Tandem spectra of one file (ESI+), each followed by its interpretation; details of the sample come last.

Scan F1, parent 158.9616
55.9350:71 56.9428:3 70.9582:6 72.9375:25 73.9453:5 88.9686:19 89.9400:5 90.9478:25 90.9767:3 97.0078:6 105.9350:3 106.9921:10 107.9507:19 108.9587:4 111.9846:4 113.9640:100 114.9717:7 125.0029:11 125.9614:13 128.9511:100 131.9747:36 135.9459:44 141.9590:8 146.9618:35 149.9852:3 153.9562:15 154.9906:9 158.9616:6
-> Likely inorganic or metal-containing ion. (p = 0.80). Eluted at 661 s.

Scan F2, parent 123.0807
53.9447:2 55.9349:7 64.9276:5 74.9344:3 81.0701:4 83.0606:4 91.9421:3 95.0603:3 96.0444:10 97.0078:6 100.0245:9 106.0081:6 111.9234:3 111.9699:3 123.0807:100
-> Ion formula probably C8H11O+. Eluted at 659 s.

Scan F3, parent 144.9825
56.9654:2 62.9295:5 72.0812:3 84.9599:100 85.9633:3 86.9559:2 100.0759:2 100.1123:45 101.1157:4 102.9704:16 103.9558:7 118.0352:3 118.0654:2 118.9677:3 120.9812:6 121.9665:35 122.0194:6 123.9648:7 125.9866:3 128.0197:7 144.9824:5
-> Likely inorganic or metal-containing ion. (p = 0.80). Eluted at 664 s.

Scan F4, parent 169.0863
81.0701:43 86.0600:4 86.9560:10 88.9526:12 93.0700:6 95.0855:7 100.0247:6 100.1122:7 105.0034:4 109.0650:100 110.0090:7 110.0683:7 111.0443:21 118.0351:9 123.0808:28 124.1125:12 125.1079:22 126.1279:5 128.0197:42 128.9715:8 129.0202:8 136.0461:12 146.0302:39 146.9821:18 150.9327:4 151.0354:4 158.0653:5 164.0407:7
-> C9H13O3+; most likely C9H12O3 as [M+H]+. No structure assigned. (p = 0.87). Eluted at 652 s.
Assigned peaks: 123.0808 = C8H11O+; 111.0443 = C6H7O2+; 109.0650 = C7H9O+; 95.0855 = C7H11+; 93.0700 = C7H9+; 81.0701 = C6H9+
Candidates for C9H12O3 [M+H]+, with the chance of each: 3,5-dimethyl-5-(2-oxopropyl)furan-2-one, CC(=O)CC1(C)C=C(C)C(=O)O1, p=0.15; 3-methyl-2-(3-oxobutyl)-2H-furan-5-one, CC(=O)CCC1OC(=O)C=C1C, p=0.08; CC(=O)CCC1=C(C)COC1=O (in silico), p=0.07; CC(=O)CC1OC(=O)C(C)=C1C (in silico), p=0.03; none of these, p=0.67

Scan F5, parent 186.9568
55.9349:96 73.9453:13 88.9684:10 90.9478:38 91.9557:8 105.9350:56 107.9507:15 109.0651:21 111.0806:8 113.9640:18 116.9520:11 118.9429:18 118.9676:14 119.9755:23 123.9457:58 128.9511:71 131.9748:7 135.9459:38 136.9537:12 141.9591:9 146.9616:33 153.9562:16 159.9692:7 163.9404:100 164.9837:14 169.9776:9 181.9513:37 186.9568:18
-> Likely inorganic or metal-containing ion. (p = 0.80). Eluted at 652 s.

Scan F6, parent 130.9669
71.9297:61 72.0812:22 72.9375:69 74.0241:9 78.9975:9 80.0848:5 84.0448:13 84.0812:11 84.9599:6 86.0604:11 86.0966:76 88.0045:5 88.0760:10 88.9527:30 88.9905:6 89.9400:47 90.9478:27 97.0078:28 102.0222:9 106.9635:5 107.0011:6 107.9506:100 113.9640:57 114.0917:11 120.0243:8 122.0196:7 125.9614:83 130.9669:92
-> Likely iron adduct ion: FeC2H5NO2+. (p = 0.97). Eluted at 663 s.

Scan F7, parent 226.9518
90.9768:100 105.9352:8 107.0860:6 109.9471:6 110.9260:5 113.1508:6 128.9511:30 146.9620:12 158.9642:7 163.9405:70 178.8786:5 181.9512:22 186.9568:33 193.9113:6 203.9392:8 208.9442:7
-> Likely inorganic or metal-containing ion. (p = 0.80). Eluted at 660 s.

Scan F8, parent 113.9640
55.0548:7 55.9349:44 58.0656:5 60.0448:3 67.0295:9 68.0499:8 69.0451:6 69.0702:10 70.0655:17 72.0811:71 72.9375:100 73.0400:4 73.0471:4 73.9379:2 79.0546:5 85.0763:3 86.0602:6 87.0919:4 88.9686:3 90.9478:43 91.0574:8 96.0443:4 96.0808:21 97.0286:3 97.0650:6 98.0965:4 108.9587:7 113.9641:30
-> Likely iron adduct ion: FeC2H4NO+. This scan alone may not settle the call. (p = 0.95). Eluted at 654 s.

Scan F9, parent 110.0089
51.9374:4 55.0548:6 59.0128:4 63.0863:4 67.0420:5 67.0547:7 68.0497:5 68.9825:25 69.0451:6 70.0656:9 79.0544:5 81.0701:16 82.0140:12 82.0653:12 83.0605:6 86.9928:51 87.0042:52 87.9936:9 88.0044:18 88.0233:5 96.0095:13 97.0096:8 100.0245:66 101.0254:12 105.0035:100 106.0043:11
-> Likely magnesium adduct ion: MgC3H4NO2+. (p = 0.96). Eluted at 649 s.

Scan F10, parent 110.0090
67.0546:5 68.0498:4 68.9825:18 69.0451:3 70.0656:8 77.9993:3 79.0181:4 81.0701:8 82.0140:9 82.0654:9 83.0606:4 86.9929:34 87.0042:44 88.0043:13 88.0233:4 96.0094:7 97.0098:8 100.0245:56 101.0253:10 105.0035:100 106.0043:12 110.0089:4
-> Likely magnesium adduct ion: MgC3H4NO2+. (p = 0.96). Eluted at 659 s.

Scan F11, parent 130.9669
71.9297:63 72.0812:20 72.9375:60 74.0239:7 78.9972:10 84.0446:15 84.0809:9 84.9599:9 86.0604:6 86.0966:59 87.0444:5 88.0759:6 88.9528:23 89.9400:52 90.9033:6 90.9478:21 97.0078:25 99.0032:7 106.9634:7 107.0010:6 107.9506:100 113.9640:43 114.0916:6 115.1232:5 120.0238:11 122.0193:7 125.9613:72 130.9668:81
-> Likely iron adduct ion: FeC2H5NO2+. (p = 0.97). Eluted at 653 s.

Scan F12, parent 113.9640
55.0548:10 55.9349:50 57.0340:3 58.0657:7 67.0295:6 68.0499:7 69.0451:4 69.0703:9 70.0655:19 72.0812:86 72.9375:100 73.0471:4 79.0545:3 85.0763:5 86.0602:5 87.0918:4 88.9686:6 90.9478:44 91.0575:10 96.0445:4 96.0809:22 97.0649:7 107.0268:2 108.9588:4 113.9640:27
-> Likely iron adduct ion: FeC2H4NO+. This scan alone may not settle the call. (p = 0.95). Eluted at 664 s.

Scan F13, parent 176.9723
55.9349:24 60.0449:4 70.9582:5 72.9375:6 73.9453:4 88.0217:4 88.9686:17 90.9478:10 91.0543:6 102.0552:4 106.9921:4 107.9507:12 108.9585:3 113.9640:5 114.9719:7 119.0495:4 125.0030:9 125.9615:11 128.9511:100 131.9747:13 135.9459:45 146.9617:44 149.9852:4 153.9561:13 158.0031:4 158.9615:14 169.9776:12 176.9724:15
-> Likely inorganic or metal-containing ion. (p = 0.80). Eluted at 655 s.

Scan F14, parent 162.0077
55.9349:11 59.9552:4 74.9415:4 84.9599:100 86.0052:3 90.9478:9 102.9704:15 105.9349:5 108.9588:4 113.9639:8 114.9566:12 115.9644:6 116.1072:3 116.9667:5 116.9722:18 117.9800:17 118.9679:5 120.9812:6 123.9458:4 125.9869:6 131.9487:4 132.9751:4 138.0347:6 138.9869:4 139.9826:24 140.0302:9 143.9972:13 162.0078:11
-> Likely inorganic or metal-containing ion. (p = 0.80). Eluted at 651 s.

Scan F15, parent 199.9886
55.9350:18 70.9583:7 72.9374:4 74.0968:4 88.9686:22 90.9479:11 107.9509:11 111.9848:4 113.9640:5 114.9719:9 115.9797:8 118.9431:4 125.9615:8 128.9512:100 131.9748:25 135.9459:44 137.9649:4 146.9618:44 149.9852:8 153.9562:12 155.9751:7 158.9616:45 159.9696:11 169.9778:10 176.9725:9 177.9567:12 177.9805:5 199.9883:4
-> Likely inorganic or metal-containing ion. (p = 0.80). Eluted at 660 s.

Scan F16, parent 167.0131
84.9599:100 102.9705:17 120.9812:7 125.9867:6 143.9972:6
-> Likely inorganic or metal-containing ion. (p = 0.80). Eluted at 658 s.

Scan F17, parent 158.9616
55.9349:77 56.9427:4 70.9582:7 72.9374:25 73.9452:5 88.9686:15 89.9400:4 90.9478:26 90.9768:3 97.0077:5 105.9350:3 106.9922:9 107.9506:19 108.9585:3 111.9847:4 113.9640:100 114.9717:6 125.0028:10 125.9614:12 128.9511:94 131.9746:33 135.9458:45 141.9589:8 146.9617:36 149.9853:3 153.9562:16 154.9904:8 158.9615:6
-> Likely inorganic or metal-containing ion. (p = 0.80). Eluted at 650 s.

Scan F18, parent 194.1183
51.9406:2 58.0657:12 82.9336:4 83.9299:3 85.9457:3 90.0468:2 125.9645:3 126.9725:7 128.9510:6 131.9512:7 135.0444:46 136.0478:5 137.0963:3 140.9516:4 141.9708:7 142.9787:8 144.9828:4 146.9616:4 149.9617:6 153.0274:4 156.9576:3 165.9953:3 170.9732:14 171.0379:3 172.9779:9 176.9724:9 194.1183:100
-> Ion formula C11H16NO2+; adduct and structure open. This scan alone may not settle the call. Eluted at 662 s.

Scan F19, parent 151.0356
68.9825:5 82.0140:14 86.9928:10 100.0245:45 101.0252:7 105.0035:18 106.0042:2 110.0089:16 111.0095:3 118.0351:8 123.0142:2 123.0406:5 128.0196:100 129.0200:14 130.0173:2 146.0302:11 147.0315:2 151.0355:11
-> Likely magnesium adduct ion: MgC5H7N2O2+. (p = 0.79). Eluted at 655 s.

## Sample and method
Instrument: Q Exactive
Run details: run type: blank
Study: Nicotine Feeding Response Metabolomics
Repository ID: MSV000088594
